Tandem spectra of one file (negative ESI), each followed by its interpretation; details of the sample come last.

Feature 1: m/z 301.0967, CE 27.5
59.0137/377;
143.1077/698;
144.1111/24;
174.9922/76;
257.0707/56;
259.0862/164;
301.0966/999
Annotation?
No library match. No formula scored well. Losses from the precursor: C2H2O to 259.0862. By mass alone: 143.1077 C8H15O2-, 59.0137 C2H3O2-.

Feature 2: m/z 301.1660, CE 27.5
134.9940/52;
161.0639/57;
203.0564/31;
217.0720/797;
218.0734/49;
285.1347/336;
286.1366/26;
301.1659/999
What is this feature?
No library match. Candidate ion formulas, none certain: C15H25O6- (score 0.82, explains 65%). If right, neutral C15H26O6, [M-H]-. Assuming C15H25O6-: fragment formulas: 285.1347 C14H21O6-, 217.0720 C9H13O6-, 134.9940 C3H3O6-.

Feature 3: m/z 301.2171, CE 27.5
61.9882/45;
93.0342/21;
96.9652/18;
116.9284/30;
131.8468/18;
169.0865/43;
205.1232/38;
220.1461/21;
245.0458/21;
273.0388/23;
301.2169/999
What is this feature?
Tentative composition C20H29O2-.

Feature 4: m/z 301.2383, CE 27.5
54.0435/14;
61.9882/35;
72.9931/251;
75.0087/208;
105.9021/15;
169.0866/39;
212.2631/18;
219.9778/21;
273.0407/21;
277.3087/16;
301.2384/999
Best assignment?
Tentative composition C17H33O4-.
Fragment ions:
- m/z 72.9931 C2HO3-
- m/z 75.0087 C2H3O3-
- m/z 301.2384 C17H33O4- precursor

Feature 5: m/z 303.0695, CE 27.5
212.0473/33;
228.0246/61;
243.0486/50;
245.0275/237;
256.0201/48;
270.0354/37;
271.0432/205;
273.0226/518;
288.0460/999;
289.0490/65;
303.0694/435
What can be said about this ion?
Ion C16H15O4S-, likely [M-H]- of C16H16O4S; structure open.
Fragment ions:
- m/z 243.0486 C14H11O2S- (loss of C2H4O2)
- m/z 245.0275 C13H9O3S- (loss of C3H6O)
- m/z 271.0432 C15H11O3S- (loss of CH4O)
- m/z 273.0226 C14H9O4S- (loss of C2H6)
- m/z 288.0460 C15H12O4S-•
- m/z 303.0694 C16H15O4S- precursor

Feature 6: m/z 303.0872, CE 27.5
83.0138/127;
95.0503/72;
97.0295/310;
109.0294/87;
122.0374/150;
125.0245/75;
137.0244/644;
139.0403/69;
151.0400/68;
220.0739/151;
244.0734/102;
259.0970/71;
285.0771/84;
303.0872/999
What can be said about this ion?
Tentatively Symplocosidin, COc1cc(C2Oc3cc(O)cc(O)c3CC2O)ccc1O or a related isomer (C16H16O6, [M-H]-).
Fragment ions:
- m/z 83.0138 C4H3O2-
- m/z 95.0503 C6H7O-
- m/z 97.0295 C5H5O2-
- m/z 109.0294 C6H5O2-
- m/z 122.0374 C7H6O2-•
- m/z 125.0245 C6H5O3-
- m/z 137.0244 C7H5O3-
- m/z 139.0403 C7H7O3-
- m/z 151.0400 C8H7O3-
- m/z 220.0739 C12H12O4-•
- m/z 244.0734 C14H12O4-•
- m/z 259.0970 C15H15O4- (loss of CO2)
- m/z 285.0771 C16H13O5- (loss of H2O)
- m/z 303.0872 C16H15O6- precursor
Candidates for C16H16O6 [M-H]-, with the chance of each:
- Symplocosidin, COc1cc(C2Oc3cc(O)cc(O)c3CC2O)ccc1O: 0.22
- 4'-O-Methylcatechin, COc1ccc(C2Oc3cc(O)cc(O)c3CC2O)cc1O: 0.18
- none of these: 0.60

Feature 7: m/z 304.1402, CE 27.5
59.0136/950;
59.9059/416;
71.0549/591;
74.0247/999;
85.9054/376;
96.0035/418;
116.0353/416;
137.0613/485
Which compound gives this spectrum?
Tentative composition C13H22NO7-.
Fragment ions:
- m/z 59.0136 C2H3O2-
- m/z 74.0247 C2H4NO2-
- m/z 116.0353 C4H6NO3-
- m/z 137.0613 C8H9O2-

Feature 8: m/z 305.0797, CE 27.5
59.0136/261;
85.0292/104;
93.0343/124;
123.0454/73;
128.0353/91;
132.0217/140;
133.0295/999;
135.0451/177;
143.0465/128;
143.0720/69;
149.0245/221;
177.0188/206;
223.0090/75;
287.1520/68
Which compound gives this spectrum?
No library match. Candidate ion formulas, none certain: C12H18O7P- (score 0.88, explains 76%). Assuming C12H18O7P-: fragments: 177.0188 C9H5O4-, 149.0245 C8H5O3-, 143.0720 C7H11O3-, 135.0451 C8H7O2-, 133.0295 C8H5O2-, 123.0454 C7H7O2-, 93.0343 C6H5O-, 85.0292 C4H5O2-, 59.0136 C2H3O2-.

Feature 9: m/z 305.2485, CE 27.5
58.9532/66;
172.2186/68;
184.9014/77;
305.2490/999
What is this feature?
Ion formula C20H33O2-; adduct and structure open.

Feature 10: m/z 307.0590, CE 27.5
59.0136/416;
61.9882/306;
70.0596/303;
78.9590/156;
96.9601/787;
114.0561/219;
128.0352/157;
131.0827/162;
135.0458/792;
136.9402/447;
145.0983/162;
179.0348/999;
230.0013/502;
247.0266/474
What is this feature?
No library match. No formula scored well. By mass alone: 145.0983 C6H13N2O2-, 131.0827 C5H11N2O2-, 128.0352 C5H6NO3-, 114.0561 C5H8NO2-, 59.0136 C2H3O2-.

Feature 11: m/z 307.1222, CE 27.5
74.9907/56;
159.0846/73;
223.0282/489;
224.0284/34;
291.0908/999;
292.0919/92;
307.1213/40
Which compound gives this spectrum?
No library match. Candidate ion formulas, none certain: C13H23O6S- (score 0.84, explains 81%); C16H20ClN2O2- (score 0.15, explains 54%). If right, neutral C13H24O6S, [M-H]-. Assuming C13H23O6S-: fragments: 291.0908 C12H19O6S-, 223.0282 C7H11O6S-, 159.0846 C8H15OS-, 74.9907 C2H3OS-.

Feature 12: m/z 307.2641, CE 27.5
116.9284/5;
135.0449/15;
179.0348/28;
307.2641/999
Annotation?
Tentative composition C20H35O2-.

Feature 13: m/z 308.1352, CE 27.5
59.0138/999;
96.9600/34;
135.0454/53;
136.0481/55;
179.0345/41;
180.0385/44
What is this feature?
Tentative composition C12H22NO8-.
Fragment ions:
- m/z 59.0138 C2H3O2-
- m/z 135.0454 C8H7O2-
- m/z 179.0345 C9H7O4-

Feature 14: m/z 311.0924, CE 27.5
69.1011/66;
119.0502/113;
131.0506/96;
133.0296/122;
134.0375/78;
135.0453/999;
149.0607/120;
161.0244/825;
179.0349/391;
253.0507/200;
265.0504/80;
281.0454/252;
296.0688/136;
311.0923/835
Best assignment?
Likely O=C(C=Cc1ccc(O)c(O)c1)OCC=Cc1ccc(O)cc1 (C18H16O5, [M-H]-).
Fragment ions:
- m/z 119.0502 C8H7O- (piece *C=Cc1ccc(O)cc1)
- m/z 131.0506 C9H7O- (piece *CC=Cc1ccc(O)cc1)
- m/z 133.0296 C8H5O2- (piece *C=Cc1ccc(O)c(O)c1)
- m/z 135.0453 C8H7O2- (piece *C=Cc1ccc(O)c(O)c1)
- m/z 149.0607 C9H9O2- (piece *OCC=Cc1ccc(O)cc1)
- m/z 161.0244 C9H5O3- (piece *C(=O)C=Cc1ccc(O)c(O)c1)
- m/z 179.0349 C9H7O4- caffeate
- m/z 253.0507 C15H9O4- (loss of C3H6O)
- m/z 265.0504 C16H9O4- (loss of C2H6O)
- m/z 281.0454 C16H9O5- (loss of C2H6)
- m/z 296.0688 C17H12O5-•
- m/z 311.0923 C18H15O5- precursor
Candidates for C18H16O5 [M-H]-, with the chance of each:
- O=C(C=Cc1ccc(O)c(O)c1)OCC=Cc1ccc(O)cc1: 0.79
- none of these: 0.21

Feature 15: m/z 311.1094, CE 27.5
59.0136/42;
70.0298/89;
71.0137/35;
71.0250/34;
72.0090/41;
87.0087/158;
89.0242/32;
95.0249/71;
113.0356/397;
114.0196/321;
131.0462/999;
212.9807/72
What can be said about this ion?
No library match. No formula scored well. Losses from the precursor: C6H12O6 to 131.0462. By mass alone: 114.0196 C4H4NO3-, 113.0356 C4H5N2O2-, 95.0249 C4H3N2O-, 87.0087 C3H3O3-, 70.0298 C3H4NO-.

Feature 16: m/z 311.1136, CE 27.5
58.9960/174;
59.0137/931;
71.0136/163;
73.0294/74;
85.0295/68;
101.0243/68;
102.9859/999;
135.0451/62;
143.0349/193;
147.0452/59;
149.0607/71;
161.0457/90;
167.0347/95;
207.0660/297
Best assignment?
Ion C15H19O7-, likely [M-H]- of C15H20O7; structure open.
Fragment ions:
- m/z 59.0137 C2H3O2-
- m/z 71.0136 C3H3O2-
- m/z 73.0294 C3H5O2-
- m/z 85.0295 C4H5O2-
- m/z 101.0243 C4H5O3-
- m/z 135.0451 C8H7O2-
- m/z 143.0349 C6H7O4-
- m/z 147.0452 C9H7O2-
- m/z 149.0607 C9H9O2-
- m/z 161.0457 C6H9O5-
- m/z 167.0347 C8H7O4-
- m/z 207.0660 C11H11O4-

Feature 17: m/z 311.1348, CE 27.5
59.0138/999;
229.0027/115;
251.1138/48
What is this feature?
Ion C12H23O9-, likely [M+CH3COO]- of C10H20O7; structure open.
Fragment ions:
- m/z 59.0138 C2H3O2-
- m/z 251.1138 C10H19O7- (loss of C2H4O2)

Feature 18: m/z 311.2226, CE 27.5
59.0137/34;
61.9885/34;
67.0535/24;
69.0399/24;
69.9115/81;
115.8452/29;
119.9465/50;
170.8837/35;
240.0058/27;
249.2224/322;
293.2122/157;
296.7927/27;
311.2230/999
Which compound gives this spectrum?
Tentative composition C18H31O4-. This spectrum alone may not be enough to confirm it.
Fragment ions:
- m/z 59.0137 C2H3O2-
- m/z 249.2224 C17H29O- (loss of CH2O3)
- m/z 293.2122 C18H29O3- (loss of H2O)
- m/z 311.2230 C18H31O4- precursor

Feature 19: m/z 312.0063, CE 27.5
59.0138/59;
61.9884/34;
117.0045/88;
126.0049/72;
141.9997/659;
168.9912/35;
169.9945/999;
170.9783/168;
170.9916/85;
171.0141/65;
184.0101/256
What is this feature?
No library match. Candidate ion formulas, none certain: C7H11N3O7PS- (score 0.09, explains 73%). By mass alone: 59.0138 C2H3O2-.

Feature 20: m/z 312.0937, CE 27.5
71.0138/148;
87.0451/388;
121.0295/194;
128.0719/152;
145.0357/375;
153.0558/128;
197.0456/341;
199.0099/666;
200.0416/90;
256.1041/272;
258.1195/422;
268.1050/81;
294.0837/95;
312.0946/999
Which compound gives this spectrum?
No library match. No formula scored well. Losses from the precursor: H2O to 294.0837, CO2 to 268.1050. By mass alone: 87.0451 C4H7O2-, 71.0138 C3H3O2-.

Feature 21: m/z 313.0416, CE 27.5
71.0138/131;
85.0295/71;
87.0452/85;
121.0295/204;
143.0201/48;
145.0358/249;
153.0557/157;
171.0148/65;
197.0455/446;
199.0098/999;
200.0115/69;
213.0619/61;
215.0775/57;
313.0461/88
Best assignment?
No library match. No formula scored well. By mass alone: 87.0452 C4H7O2-, 85.0295 C4H5O2-, 71.0138 C3H3O2-.

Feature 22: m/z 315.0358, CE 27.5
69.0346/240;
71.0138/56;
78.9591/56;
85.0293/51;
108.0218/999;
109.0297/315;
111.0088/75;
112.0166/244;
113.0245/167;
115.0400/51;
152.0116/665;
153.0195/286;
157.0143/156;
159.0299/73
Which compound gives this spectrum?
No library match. Candidate ion formulas, none certain: C12H11O10- (score 0.85, explains 90%). If right, neutral C12H12O10, [M-H]-. Assuming C12H11O10-: peaks explained: 159.0299 C6H7O5-, 157.0143 C6H5O5-, 153.0195 C7H5O4-, 115.0400 C5H7O3-, 113.0245 C5H5O3-, 111.0088 C5H3O3-, 109.0297 C6H5O2-, 85.0293 C4H5O2-, 71.0138 C3H3O2-, 69.0346 C4H5O-.

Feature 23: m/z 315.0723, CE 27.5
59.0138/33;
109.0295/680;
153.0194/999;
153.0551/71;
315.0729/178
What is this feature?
Tentatively 2,3-dihydroxybenzoic acid 3-O-glucoside, O=C(O)c1cccc(OC2OC(CO)C(O)C(O)C2O)c1O or a related isomer (C13H16O9, [M-H]-). Likely class: Organooxygen compounds.
Fragment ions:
- m/z 109.0295 C6H5O2-
- m/z 153.0194 C7H5O4-
- m/z 153.0551 C8H9O3-
- m/z 315.0729 C13H15O9- precursor
Candidates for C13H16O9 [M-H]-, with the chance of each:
- 2,3-dihydroxybenzoic acid 3-O-glucoside, O=C(O)c1cccc(OC2OC(CO)C(O)C(O)C2O)c1O: 0.18
- Protocatechuic acid 3-glucoside, O=C(O)c1ccc(O)c(OC2OC(CO)C(O)C(O)C2O)c1: 0.09
- Protocatechuic acid 4-O-beta-glucoside, O=C(O)c1ccc(OC2OC(CO)C(O)C(O)C2O)c(O)c1: 0.06
- none of these: 0.67

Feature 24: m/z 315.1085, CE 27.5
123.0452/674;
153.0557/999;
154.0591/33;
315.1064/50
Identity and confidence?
Tentatively Cimidahurinine, OCCc1ccc(O)c(OC2OC(CO)C(O)C(O)C2O)c1 or a related isomer (C14H20O8, [M-H]-). Likely class: Organooxygen compounds.
Fragment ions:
- m/z 123.0452 C7H7O2-
- m/z 153.0557 C8H9O3-
- m/z 315.1064 C14H19O8- precursor
Candidates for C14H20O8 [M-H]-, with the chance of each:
- 2-Hydroxy-4-(2-hydroxyethyl)phenyl-beta-D-glucopyranoside, OCCc1ccc(OC2OC(CO)C(O)C(O)C2O)c(O)c1: 0.10
- Cimidahurinine, OCCc1ccc(O)c(OC2OC(CO)C(O)C(O)C2O)c1: 0.05
- none of these: 0.85

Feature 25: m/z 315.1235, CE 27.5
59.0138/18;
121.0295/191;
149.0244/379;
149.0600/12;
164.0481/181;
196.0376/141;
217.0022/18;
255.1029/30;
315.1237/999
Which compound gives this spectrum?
Likely sdz-lap-977, COC(=O)c1cc(CCc2cc(OC)ccc2OC)ccc1O (C18H20O5, [M-H]-). Likely class: Stilbenes.
Fragment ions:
- m/z 59.0138 C2H3O2-
- m/z 121.0295 C7H5O2-
- m/z 149.0244 C8H5O3- (piece *c1ccc(O)c(C(=O)OC)c1)
- m/z 164.0481 C9H8O3-•
- m/z 196.0376 C9H8O5-•
- m/z 255.1029 C16H15O3- (piece *c1cc(CCc2cc(OC)ccc2OC)ccc1O)
- m/z 315.1237 C18H19O5- precursor
Candidates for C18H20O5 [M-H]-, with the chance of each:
- sdz-lap-977, COC(=O)c1cc(CCc2cc(OC)ccc2OC)ccc1O: 0.80
- methyl 5-[2-(2,4-dimethoxyphenyl)ethyl]-2-hydroxybenzoate, COC(=O)c1cc(CCc2ccc(OC)cc2OC)ccc1O: 0.04
- none of these: 0.16

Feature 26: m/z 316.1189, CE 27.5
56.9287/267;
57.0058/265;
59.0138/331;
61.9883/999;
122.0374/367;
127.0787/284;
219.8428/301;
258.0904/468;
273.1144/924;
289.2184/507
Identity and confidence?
Tentative composition C17H18NO5-.
Fragment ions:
- m/z 59.0138 C2H3O2-
- m/z 122.0374 C7H6O2-•
- m/z 258.0904 C15H14O4-•
- m/z 273.1144 C16H17O4- (loss of HNCO)

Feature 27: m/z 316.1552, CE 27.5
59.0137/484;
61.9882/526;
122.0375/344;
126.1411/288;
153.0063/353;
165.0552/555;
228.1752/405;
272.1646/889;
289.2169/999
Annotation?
Tentative composition C18H22NO4-.
Fragment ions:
- m/z 59.0137 C2H3O2-
- m/z 122.0375 C7H6O2-•
- m/z 165.0552 C9H9O3-
- m/z 228.1752 C16H22N- (loss of C2O4)

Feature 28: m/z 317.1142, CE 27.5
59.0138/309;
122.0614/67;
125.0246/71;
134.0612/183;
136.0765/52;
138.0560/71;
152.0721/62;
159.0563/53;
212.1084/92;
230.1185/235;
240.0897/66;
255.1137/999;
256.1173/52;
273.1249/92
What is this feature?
Tentatively C=CC1=C(C)C(O)(C=C2NC(=O)C(CCC(=O)O)=C2C)NC1=O or a related isomer (C16H18N2O5, [M-H]-).
Fragment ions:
- m/z 59.0138 C2H3O2-
- m/z 122.0614 C7H8NO-
- m/z 125.0246 C6H5O3-
- m/z 134.0612 C8H8NO-
- m/z 136.0765 C8H10NO-
- m/z 138.0560 C7H8NO2-
- m/z 152.0721 C8H10NO2-
- m/z 159.0563 C9H7N2O-
- m/z 212.1084 C14H14NO-
- m/z 230.1185 C14H16NO2- (loss of C2HNO3)
- m/z 255.1137 C15H15N2O2- (loss of CH2O3)
- m/z 273.1249 C15H17N2O3- (loss of CO2)
Candidates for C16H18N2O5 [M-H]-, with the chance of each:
- C=CC1=C(C)C(O)(C=C2NC(=O)C(CCC(=O)O)=C2C)NC1=O: 0.08
- C=CC1=C(C)C(=O)NC1(O)C=C1NC(=O)C(CCC(=O)O)=C1C: 0.07
- C=CC1=C(C)C(=CC2(O)NC(=O)C(CCC(=O)O)=C2C)NC1=O: 0.04
- none of these: 0.81

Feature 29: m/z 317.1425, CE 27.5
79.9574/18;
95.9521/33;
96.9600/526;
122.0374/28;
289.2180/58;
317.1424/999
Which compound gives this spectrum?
Tentative composition C15H25O5S-.
Fragment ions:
- m/z 96.9600 HO4S-
- m/z 317.1424 C15H25O5S- precursor

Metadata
Organism listed for the study: Stemona japonica
Acquired on: Q Exactive
Study: Reference metabolome of Stemona japonica, several tissues, redundant spectra removed
